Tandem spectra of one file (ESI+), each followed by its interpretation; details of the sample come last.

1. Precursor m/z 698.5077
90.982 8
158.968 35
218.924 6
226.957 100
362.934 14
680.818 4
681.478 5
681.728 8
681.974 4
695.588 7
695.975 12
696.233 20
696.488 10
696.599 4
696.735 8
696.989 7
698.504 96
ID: Reads as inorganic or metal-containing ion. A better scan would help confirm this. (p = 0.74). Retention 10.4 min.

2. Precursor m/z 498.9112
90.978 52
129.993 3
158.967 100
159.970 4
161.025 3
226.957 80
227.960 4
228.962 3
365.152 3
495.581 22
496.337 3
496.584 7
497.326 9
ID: Reads as inorganic or metal-containing ion. A better scan would help confirm this. (p = 0.78). Retention 10.6 min.

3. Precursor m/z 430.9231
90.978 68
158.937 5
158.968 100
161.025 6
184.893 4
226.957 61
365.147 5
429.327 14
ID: Reads as inorganic or metal-containing ion. (p = 0.80). Retention 10.4 min.

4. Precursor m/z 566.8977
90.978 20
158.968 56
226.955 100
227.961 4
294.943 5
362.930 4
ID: Reads as inorganic or metal-containing ion. (p = 0.80). Retention 11.0 min.

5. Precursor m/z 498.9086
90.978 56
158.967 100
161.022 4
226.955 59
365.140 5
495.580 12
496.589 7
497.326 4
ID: Reads as salt cluster ion (C7H3O10F6Na6+). (p = 0.96). Retention 11.1 min.

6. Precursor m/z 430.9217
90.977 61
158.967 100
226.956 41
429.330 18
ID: Reads as inorganic or metal-containing ion. (p = 0.80). Retention 11.0 min.

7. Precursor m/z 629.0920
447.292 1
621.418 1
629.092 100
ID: Reads as inorganic or metal-containing ion. A better scan would help confirm this. (p = 0.78). Retention 10.7 min.

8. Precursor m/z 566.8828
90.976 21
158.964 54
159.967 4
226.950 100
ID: Reads as inorganic or metal-containing ion. (p = 0.80). Retention 10.8 min.

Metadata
Sample origin: Homo sapiens
Mass spectrometer: impact
Study design: Fecal metabolomics of children and adolescents with type 1 diabetes compared with healthy controls. Stool extracts were analysed by untargeted LC-MS/MS, with solvent, resuspension and no-injection blanks and standard mixes as controls.
Clinical group: type 1 diabetes
Method: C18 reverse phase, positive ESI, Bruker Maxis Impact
Material: feces
Extract: methanol-water (1:1)
Project: SEED Grants - - Fecal
